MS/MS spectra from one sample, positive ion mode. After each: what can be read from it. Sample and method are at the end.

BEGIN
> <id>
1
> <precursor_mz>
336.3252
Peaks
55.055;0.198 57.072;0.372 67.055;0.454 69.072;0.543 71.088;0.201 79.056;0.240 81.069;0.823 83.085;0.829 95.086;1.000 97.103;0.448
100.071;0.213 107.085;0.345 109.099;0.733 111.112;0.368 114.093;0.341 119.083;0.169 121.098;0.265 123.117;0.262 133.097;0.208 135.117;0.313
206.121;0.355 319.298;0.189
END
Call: A weak lead: FA 22:2 amide, C22H41NO, [M+H]+. A better scan would help confirm this. Confidence 0.57. It comes off at 33 s.
Peak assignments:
319.298: C22H39O+ loss of NH3
135.117: C10H15+
123.117: C9H15+
114.093: C6H12NO+
107.085: C8H11+
95.086: C7H11+
83.085: C6H11+
81.069: C6H9+
67.055: C5H7+
55.055: C4H7+

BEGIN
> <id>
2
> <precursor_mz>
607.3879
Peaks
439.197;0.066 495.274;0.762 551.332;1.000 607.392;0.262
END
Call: C38H56O4P+; most likely C38H55O4P as [M+H]+. No structure assigned. A better scan would help confirm this. Confidence 0.81. It comes off at 33 s.
Possible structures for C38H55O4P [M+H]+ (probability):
CC(C)(C)c1ccc(OP(=O)(Oc2ccc(C(C)(C)C)cc2C(C)(C)C)Oc2ccc(C(C)(C)C)cc2C(C)(C)C)cc1 (in silico) 12%
other 88%
Peak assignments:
607.392: C38H56O4P+ (precursor)
551.332: C34H48O4P+ loss of C4H8

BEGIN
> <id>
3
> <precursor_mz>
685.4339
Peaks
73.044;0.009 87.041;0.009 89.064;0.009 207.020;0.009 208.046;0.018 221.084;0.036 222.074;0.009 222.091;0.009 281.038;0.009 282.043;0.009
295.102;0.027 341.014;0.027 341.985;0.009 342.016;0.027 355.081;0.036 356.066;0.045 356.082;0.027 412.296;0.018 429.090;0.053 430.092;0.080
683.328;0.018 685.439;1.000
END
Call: The ion is C42H63NaO4P+. This ion alone may not settle the call. It comes off at 33 s.

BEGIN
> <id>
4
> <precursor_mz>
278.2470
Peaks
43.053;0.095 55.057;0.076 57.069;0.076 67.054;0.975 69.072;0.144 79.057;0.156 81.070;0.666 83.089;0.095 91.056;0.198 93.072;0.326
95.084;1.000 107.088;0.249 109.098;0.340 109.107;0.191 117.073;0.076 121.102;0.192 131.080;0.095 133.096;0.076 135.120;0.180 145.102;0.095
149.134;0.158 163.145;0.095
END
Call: Best ion formula, uncertain: C16H33NNaO+. This ion alone may not settle the call. Confidence 0.74. It comes off at 34 s.
Peak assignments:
121.102: C9H13+
81.070: C6H9+
67.054: C5H7+
57.069: C4H9+

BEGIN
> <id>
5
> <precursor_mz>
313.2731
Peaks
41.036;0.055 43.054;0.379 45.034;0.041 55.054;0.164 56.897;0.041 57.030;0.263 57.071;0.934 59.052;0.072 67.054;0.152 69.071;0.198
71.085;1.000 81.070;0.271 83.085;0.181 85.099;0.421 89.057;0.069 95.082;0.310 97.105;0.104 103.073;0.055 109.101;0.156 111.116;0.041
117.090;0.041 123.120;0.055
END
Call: Probably MG 16:0, C19H38O4, as [M+H-H2O]+. Confidence 0.82. It comes off at 34 s.
Peak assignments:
117.090: C6H13O2+
111.116: C8H15+
109.101: C8H13+
83.085: C6H11+
81.070: C6H9+
71.085: C5H11+
69.071: C5H9+
67.054: C5H7+
57.071: C4H9+
55.054: C4H7+
45.034: C2H5O+
43.054: C3H7+

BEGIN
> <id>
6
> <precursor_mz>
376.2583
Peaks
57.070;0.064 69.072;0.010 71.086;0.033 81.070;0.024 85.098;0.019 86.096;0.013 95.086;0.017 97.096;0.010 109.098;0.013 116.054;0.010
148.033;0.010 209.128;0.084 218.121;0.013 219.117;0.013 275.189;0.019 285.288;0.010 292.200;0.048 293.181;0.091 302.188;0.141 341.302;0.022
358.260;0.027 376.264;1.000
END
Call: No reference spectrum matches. No confident formula. By mass alone: 95.086 C7H11+, 86.096 C5H12N+, 81.070 C6H9+, 71.086 C5H11+, 57.070 C4H9+. It comes off at 34 s.

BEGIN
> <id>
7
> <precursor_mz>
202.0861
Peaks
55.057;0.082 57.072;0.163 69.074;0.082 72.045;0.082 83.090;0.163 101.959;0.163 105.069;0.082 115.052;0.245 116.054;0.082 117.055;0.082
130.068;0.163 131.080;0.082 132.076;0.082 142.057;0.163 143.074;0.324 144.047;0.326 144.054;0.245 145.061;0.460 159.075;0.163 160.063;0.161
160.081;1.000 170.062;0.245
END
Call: Best ion formula, uncertain: C12H12NO2+. Much of the strong signal is not assigned to this ion. It comes off at 34 s.

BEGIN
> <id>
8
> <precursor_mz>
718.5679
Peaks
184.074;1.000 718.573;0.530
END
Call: A weak lead: PC O-32:2, C40H78NO7P, [M+H]+. The selected precursor is its M+2 isotope peak. Confidence 0.54. It comes off at 36 s.

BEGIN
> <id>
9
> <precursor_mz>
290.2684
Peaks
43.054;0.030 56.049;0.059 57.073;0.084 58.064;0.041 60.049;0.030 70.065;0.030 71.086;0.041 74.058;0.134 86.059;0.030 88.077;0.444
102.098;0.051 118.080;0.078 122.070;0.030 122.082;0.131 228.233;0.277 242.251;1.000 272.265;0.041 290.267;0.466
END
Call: The ion is C16H36NO3+. A better scan would help confirm this. Much of the strong signal is not assigned to this ion. It comes off at 37 s.

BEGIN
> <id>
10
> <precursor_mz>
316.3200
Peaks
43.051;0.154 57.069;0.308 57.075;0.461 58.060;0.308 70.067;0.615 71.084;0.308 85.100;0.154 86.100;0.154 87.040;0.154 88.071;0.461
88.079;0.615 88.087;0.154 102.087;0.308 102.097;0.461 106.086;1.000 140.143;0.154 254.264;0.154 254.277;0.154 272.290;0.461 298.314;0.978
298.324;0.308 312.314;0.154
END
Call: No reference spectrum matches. No confident formula. By mass alone: 106.086 C4H12NO2+, 88.087 C3H10N3+, 85.100 C6H13+, 71.084 C5H11+, 57.069 C4H9+. It comes off at 37 s.

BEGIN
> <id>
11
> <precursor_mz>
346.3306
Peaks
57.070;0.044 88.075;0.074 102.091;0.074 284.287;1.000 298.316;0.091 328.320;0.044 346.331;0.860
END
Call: The ion is C20H44NO3+. A better scan would help confirm this. Much of the strong signal is not assigned to this ion. It comes off at 37 s.

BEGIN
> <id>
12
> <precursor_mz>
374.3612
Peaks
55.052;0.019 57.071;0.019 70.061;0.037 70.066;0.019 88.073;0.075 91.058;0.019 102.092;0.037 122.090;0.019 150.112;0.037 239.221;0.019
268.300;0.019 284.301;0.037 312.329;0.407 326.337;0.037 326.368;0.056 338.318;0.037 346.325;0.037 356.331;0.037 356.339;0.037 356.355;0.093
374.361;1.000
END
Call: C22H48NO3+; most likely C22H47NO3 as [M+H]+. No structure assigned. A better scan would help confirm this. Confidence 0.90. It comes off at 37 s.
Possible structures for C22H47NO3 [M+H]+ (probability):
2-[hexadecyl-[2-(2-hydroxyethoxy)ethyl]amino]ethanol, CCCCCCCCCCCCCCCCN(CCO)CCOCCO 37%
other 63%
Peak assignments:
374.361: C22H48NO3+ (precursor)
312.329: C20H42NO+ loss of C2H6O2
268.300: C18H38N+
150.112: C6H16NO3+
102.092: C5H12NO+
70.066: C4H8N+
57.071: C4H9+

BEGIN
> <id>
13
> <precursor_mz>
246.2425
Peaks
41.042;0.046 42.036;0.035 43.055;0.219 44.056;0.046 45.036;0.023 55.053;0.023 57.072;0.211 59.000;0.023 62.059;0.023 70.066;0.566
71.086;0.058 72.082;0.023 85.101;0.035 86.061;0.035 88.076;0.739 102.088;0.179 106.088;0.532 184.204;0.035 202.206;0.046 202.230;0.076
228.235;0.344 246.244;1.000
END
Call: Best ion formula, uncertain: C14H32NO2+. This spectrum alone may not be enough to confirm it. Confidence 0.79. It comes off at 38 s.
Peak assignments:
246.244: C14H32NO2+ (precursor)
85.101: C6H13+
71.086: C5H11+
43.055: C3H7+

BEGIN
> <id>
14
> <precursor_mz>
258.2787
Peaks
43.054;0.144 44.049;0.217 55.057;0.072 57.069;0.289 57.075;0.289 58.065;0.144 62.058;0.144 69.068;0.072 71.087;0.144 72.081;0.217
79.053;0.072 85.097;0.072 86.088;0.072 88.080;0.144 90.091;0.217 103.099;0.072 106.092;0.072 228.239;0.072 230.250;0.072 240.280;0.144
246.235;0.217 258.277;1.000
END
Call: Best ion formula, uncertain: C16H36NO+. Confidence 0.75. It comes off at 38 s.
Peak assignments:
258.277: C16H36NO+ (precursor)
230.250: C14H32NO+ loss of C2H4
90.091: C4H12NO+
72.081: C4H10N+
71.087: C5H11+
58.065: C3H8N+
57.069: C4H9+
44.049: C2H6N+
43.054: C3H7+

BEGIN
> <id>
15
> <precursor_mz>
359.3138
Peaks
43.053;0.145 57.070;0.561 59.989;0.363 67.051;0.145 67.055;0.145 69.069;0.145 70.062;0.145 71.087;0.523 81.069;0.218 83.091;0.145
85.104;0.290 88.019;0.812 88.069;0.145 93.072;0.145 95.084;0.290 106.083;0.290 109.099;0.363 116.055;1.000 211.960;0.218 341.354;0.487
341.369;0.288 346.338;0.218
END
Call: The ion is C21H43O4+. The spectrum may be mixed. It comes off at 38 s.

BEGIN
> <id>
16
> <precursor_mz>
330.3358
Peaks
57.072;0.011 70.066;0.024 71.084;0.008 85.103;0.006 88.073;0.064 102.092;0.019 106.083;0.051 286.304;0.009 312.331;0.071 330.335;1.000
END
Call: Best ion formula, uncertain: C20H44NO2+. This spectrum alone may not be enough to confirm it. It comes off at 39 s.

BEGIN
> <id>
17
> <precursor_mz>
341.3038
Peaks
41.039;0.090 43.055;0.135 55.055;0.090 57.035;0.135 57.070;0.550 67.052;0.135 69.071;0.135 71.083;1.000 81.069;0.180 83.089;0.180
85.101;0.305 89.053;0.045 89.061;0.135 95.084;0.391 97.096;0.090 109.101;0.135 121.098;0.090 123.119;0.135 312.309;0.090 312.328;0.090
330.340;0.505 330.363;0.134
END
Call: The ion is C21H41O3+. A better scan would help confirm this. Much of the strong signal is not assigned to this ion. It comes off at 39 s.

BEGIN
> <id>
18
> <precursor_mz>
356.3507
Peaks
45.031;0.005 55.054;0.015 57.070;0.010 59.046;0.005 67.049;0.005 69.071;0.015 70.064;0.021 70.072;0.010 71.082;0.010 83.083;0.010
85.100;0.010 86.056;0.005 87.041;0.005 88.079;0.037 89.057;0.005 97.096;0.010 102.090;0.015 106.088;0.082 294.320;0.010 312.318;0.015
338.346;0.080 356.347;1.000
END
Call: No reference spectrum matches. No confident formula. By mass alone: 85.100 C6H13+, 70.064 C4H8N+, 69.071 C5H9+, 57.070 C4H9+, 55.054 C4H7+. It comes off at 39 s.

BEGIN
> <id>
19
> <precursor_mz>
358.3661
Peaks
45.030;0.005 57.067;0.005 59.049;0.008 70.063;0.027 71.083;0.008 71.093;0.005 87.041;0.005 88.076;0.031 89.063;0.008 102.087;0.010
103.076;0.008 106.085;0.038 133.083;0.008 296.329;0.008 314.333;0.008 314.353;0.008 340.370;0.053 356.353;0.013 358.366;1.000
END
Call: Best ion formula, uncertain: C22H48NO2+. It comes off at 39 s.

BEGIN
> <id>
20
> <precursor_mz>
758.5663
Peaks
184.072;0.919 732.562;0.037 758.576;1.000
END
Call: C42H81NO8P+; most likely C42H80NO8P as [M+H]+. No structure assigned. Confidence 0.81. It comes off at 39 s.
Peak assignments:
758.576: C42H81NO8P+ (precursor)
184.072: C5H15NO4P+

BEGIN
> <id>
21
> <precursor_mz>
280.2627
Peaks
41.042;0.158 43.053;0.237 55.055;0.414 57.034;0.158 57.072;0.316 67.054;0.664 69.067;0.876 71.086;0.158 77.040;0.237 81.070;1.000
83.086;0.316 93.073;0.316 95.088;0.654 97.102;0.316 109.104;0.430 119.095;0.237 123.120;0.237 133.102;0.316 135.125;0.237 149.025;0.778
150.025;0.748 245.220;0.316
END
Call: Best ion formula, uncertain: C18H34NO+. Much of the strong signal is not assigned to this ion. It comes off at 39 s.

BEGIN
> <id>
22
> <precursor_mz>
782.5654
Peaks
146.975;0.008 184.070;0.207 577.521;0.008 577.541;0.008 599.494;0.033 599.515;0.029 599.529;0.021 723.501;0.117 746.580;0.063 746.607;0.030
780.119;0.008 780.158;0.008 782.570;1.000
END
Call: Best ion formula, uncertain: C44H81NO8P+. It comes off at 39 s.

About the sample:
Sample origin: Homo sapiens
MS platform: ABI Sciex 6600 TripleTOF
Study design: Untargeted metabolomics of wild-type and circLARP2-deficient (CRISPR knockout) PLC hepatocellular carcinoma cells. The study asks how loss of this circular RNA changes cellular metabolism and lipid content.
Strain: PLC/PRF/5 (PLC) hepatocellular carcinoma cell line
Genotype: wild type
Material: Cultured cells
Sample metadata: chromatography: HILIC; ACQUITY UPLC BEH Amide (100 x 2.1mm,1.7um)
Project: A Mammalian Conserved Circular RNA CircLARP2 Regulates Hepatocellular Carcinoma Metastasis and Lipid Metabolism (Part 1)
